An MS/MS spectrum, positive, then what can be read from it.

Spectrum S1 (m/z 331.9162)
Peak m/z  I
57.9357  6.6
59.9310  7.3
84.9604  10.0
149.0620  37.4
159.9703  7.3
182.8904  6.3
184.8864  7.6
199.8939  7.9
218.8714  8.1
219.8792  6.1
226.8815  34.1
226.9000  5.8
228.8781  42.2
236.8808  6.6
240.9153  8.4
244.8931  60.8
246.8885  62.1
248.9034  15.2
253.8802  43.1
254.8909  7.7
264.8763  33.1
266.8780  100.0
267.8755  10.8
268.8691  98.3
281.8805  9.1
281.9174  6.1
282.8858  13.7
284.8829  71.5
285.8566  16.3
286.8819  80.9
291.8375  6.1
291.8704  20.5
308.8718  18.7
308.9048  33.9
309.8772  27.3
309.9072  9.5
Likely inorganic or metal-containing ion. (p = 0.80). Elutes at 7.8 min.

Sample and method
Organism or sample type: Homo sapiens
Instrument: Q Exactive
Preparation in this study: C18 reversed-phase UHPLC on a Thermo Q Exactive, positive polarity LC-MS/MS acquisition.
Material: feces
Method: C18 RP-UHPLC, positive mode, Q Exactive
Study: ONR HumanStudy
Tags: Sleep
Repository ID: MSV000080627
